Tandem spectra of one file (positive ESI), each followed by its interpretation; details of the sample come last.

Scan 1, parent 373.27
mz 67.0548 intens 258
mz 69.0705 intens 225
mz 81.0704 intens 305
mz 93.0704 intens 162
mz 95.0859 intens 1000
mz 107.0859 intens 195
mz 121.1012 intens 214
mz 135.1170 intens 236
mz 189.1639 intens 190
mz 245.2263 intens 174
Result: Low-mass fragments fit 107.0859 C8H11+, 95.0859 C7H11+, 93.0704 C7H9+, 81.0704 C6H9+, 69.0705 C5H9+, 67.0548 C5H7+. Observed at 411 s.

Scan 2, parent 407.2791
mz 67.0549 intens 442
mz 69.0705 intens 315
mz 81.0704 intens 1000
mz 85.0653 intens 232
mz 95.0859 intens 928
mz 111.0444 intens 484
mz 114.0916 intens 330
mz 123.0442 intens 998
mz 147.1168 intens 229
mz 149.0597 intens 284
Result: Low-mass fragments fit 123.0442 C7H7O2+, 114.0916 C6H12NO+, 111.0444 C6H7O2+, 95.0859 C7H11+, 85.0653 C5H9O+, 81.0704 C6H9+, 69.0705 C5H9+, 67.0549 C5H7+. Observed at 413 s.

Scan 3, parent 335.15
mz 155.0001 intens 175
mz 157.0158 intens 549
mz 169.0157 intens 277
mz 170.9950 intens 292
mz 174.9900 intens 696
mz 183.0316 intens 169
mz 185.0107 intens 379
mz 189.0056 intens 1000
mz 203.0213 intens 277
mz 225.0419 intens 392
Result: Probably not a sample metabolite as such: nickel adduct ion, NiC16H27N3O+. Observed at 414 s.

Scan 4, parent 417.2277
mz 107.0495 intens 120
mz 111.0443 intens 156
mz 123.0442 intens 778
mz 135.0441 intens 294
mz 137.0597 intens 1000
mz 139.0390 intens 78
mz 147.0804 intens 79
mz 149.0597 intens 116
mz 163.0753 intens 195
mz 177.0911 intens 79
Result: Low-mass fragments fit 139.0390 C7H7O3+, 123.0442 C7H7O2+, 111.0443 C6H7O2+, 107.0495 C7H7O+. Observed at 415 s.

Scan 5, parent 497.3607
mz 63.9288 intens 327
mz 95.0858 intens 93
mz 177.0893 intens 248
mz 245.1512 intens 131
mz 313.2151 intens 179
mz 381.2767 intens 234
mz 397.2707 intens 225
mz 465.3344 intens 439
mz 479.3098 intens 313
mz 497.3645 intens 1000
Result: Low-mass fragments fit 95.0858 C7H11+. Observed at 415 s.

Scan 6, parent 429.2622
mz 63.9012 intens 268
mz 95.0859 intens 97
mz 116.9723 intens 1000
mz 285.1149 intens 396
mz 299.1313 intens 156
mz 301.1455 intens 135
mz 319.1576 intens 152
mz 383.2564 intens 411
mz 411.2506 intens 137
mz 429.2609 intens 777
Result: Low-mass fragments fit 95.0859 C7H11+. Observed at 416 s.

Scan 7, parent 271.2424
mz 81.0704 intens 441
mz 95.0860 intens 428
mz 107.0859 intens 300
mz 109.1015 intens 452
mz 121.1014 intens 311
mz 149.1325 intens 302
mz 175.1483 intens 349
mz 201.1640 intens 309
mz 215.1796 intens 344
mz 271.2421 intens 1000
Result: Low-mass fragments fit 149.1325 C11H17+, 109.1015 C8H13+, 107.0859 C8H11+, 95.0860 C7H11+, 81.0704 C6H9+. Observed at 417 s.

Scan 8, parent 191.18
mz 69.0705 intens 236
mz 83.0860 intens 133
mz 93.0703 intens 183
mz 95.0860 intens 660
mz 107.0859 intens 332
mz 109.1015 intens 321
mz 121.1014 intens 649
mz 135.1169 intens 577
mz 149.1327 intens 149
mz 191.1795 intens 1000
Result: Low-mass fragments fit 149.1327 C11H17+, 109.1015 C8H13+, 107.0859 C8H11+, 95.0860 C7H11+, 93.0703 C7H9+, 83.0860 C6H11+, 69.0705 C5H9+. Observed at 418 s.

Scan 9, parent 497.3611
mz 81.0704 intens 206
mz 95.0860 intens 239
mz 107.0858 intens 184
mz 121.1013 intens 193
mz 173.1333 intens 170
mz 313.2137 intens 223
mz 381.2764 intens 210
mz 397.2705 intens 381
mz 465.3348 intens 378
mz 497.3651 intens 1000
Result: Low-mass fragments fit 173.1333 C13H17+, 107.0858 C8H11+, 95.0860 C7H11+, 81.0704 C6H9+. Observed at 418 s.

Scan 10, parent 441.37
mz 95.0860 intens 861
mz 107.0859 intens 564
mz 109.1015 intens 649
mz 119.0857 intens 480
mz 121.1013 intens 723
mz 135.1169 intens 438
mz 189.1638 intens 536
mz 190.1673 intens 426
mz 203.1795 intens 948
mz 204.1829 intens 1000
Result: Low-mass fragments fit 119.0857 C9H11+, 109.1015 C8H13+, 107.0859 C8H11+, 95.0860 C7H11+. Observed at 419 s.

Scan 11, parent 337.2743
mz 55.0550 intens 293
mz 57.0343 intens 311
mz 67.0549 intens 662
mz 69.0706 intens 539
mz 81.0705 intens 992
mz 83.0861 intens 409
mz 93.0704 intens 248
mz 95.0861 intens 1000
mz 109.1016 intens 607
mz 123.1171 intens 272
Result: Low-mass fragments fit 109.1016 C8H13+, 95.0861 C7H11+, 93.0704 C7H9+, 83.0861 C6H11+, 81.0705 C6H9+, 69.0706 C5H9+, 67.0549 C5H7+. Observed at 419 s.

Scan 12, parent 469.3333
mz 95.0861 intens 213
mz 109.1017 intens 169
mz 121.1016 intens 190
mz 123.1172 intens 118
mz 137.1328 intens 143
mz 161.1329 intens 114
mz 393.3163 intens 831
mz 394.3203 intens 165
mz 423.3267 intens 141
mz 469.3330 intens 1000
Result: Low-mass fragments fit 161.1329 C12H17+, 137.1328 C10H17+, 109.1017 C8H13+, 95.0861 C7H11+. Observed at 420 s.

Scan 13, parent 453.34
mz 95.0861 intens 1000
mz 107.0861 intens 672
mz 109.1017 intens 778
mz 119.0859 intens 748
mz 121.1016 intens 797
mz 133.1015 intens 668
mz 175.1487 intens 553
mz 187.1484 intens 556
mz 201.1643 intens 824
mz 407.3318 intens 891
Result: Low-mass fragments fit 119.0859 C9H11+, 109.1017 C8H13+, 107.0861 C8H11+, 95.0861 C7H11+. Observed at 420 s.

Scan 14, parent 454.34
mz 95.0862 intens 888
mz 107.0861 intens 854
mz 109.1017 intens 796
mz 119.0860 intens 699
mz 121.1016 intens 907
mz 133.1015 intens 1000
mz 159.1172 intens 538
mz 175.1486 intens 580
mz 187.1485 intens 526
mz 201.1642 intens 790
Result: [M+H]+ of C30H44O3; a weak lead is CC(C)=C1CCC2(C)C1CCC1(C)C2C(=O)C=C2C3CC(C)(C(=O)O)CCC3(C)CCC21C or something close to it. Class: Prenol lipids. What was isolated is the M+1 isotope of that ion. Observed at 421 s.

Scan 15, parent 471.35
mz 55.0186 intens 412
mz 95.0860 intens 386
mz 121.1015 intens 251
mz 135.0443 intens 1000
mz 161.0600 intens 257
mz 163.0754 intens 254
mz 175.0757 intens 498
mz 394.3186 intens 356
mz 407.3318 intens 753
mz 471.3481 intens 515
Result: Low-mass fragments fit 95.0860 C7H11+. Observed at 421 s.

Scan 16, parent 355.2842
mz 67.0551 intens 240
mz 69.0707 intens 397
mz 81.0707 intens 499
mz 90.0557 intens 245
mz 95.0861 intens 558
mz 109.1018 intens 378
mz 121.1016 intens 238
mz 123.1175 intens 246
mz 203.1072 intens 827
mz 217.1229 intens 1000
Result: Low-mass fragments fit 109.1018 C8H13+, 95.0861 C7H11+. Observed at 422 s.

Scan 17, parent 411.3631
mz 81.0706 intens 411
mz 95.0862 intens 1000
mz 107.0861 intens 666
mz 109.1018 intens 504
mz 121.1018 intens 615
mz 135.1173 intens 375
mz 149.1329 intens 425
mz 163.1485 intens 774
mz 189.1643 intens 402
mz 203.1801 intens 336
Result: Low-mass fragments fit 163.1485 C12H19+, 149.1329 C11H17+, 109.1018 C8H13+, 107.0861 C8H11+, 95.0862 C7H11+. Observed at 422 s.

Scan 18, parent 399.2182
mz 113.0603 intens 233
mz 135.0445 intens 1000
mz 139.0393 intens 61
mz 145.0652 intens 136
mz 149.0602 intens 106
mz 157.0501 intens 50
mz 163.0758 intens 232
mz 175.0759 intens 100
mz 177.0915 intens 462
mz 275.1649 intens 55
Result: Low-mass fragments fit 139.0393 C7H7O3+, 113.0603 C6H9O2+. Observed at 423 s.

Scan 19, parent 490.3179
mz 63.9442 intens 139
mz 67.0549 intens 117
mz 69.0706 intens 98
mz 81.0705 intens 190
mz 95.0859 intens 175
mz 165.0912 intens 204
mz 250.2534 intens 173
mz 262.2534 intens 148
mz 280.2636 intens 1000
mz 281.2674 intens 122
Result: Low-mass fragments fit 95.0859 C7H11+, 81.0705 C6H9+, 69.0706 C5H9+, 67.0549 C5H7+. Observed at 423 s.

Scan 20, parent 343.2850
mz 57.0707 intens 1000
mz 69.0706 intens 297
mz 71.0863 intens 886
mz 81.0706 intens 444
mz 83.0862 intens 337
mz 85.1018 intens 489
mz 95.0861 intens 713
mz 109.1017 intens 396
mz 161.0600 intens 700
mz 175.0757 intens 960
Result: Low-mass fragments fit 109.1017 C8H13+, 95.0861 C7H11+, 85.1018 C6H13+, 83.0862 C6H11+, 81.0706 C6H9+. Observed at 424 s.

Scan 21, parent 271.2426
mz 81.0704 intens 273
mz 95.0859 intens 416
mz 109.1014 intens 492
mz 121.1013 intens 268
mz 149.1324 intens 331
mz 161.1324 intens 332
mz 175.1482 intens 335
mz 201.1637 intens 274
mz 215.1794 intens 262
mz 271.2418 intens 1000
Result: Low-mass fragments fit 161.1324 C12H17+, 149.1324 C11H17+, 109.1014 C8H13+, 95.0859 C7H11+, 81.0704 C6H9+. Observed at 425 s.

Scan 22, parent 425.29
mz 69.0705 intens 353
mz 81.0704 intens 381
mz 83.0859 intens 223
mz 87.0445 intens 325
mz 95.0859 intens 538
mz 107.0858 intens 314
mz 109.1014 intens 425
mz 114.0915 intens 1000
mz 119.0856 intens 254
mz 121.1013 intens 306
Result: Low-mass fragments fit 119.0856 C9H11+, 114.0915 C6H12NO+, 109.1014 C8H13+, 107.0858 C8H11+, 95.0859 C7H11+, 87.0445 C4H7O2+, 83.0859 C6H11+, 81.0704 C6H9+, 69.0705 C5H9+. Observed at 425 s.

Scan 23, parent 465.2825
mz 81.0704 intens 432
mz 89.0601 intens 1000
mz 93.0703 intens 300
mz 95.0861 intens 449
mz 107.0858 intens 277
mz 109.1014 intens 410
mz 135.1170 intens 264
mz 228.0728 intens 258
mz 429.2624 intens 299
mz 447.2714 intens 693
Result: Low-mass fragments fit 109.1014 C8H13+, 107.0858 C8H11+, 95.0861 C7H11+, 93.0703 C7H9+, 89.0601 C4H9O2+, 81.0704 C6H9+. Observed at 426 s.

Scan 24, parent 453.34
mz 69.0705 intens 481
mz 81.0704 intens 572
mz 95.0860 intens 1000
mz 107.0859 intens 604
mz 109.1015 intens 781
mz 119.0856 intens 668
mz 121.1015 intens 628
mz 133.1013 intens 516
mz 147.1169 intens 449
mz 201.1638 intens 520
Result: Low-mass fragments fit 119.0856 C9H11+, 109.1015 C8H13+, 107.0859 C8H11+, 95.0860 C7H11+, 81.0704 C6H9+, 69.0705 C5H9+. Observed at 427 s.

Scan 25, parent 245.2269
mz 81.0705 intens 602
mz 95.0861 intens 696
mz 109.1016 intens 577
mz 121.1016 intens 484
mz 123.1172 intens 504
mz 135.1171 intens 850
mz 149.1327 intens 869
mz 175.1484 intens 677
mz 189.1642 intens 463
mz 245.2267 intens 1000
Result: The ion at 123.1172 would be the monomer if this is a proton-bound dimer. Low-mass fragments fit 149.1327 C11H17+, 109.1016 C8H13+, 95.0861 C7H11+, 81.0705 C6H9+. Observed at 428 s.

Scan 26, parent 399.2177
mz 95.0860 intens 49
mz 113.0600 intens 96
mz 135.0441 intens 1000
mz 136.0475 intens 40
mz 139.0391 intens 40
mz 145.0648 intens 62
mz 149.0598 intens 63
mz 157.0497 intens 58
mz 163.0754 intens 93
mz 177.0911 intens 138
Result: Low-mass fragments fit 157.0497 C7H9O4+, 113.0600 C6H9O2+. Observed at 430 s.

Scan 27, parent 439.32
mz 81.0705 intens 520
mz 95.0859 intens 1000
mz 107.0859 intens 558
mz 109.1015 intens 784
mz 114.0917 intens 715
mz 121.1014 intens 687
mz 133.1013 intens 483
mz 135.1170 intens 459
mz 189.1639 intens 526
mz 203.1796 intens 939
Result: Low-mass fragments fit 114.0917 C6H12NO+, 109.1015 C8H13+, 107.0859 C8H11+, 95.0859 C7H11+, 81.0705 C6H9+. Observed at 430 s.

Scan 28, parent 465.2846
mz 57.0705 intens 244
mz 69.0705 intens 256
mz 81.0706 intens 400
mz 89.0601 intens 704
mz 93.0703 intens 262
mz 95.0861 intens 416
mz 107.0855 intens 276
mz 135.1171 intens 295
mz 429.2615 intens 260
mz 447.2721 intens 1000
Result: Low-mass fragments fit 107.0855 C8H11+, 95.0861 C7H11+, 93.0703 C7H9+, 89.0601 C4H9O2+, 69.0705 C5H9+, 57.0705 C4H9+. Observed at 430 s.

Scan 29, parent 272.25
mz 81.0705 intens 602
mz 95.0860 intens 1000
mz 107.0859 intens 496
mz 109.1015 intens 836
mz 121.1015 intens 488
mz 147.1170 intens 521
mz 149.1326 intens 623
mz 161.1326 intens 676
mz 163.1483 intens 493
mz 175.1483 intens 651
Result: No confident match or formula. Observed at 430 s.

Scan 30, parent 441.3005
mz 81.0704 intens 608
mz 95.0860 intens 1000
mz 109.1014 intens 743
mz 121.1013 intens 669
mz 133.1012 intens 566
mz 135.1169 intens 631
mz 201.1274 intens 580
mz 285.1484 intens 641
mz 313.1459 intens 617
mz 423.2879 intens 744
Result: Low-mass fragments fit 109.1014 C8H13+, 95.0860 C7H11+, 81.0704 C6H9+. Observed at 431 s.

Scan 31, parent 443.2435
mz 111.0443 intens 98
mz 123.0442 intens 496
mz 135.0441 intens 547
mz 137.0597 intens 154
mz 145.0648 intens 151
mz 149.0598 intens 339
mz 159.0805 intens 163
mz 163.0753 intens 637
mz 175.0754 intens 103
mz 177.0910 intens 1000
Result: Low-mass fragments fit 123.0442 C7H7O2+, 111.0443 C6H7O2+. Observed at 431 s.

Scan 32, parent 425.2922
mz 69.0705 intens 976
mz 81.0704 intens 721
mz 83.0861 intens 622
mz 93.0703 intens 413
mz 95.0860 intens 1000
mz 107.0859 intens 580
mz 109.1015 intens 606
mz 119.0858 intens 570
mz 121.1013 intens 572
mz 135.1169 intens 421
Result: Low-mass fragments fit 119.0858 C9H11+, 109.1015 C8H13+, 107.0859 C8H11+, 95.0860 C7H11+, 93.0703 C7H9+, 83.0861 C6H11+, 81.0704 C6H9+, 69.0705 C5H9+. Observed at 433 s.

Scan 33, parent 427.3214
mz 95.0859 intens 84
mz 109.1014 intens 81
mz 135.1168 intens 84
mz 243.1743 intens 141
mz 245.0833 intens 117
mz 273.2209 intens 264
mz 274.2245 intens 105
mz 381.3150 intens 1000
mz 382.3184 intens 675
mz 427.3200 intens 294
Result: Low-mass fragments fit 109.1014 C8H13+, 95.0859 C7H11+. Observed at 435 s.

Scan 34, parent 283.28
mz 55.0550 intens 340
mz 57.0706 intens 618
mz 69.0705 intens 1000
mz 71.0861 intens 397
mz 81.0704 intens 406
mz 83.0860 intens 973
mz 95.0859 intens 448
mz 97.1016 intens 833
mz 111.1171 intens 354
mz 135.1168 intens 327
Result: Low-mass fragments fit 83.0860 C6H11+, 81.0704 C6H9+, 71.0861 C5H11+, 69.0705 C5H9+. Observed at 436 s.

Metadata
Species: Euphorbiaceae
Mass spectrometer: Q-Exactive Plus
Preparation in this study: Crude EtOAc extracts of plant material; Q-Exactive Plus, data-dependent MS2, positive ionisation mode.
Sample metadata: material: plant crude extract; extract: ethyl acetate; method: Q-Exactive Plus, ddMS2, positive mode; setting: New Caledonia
Title: New Caledonian Euphorbiaceae part1
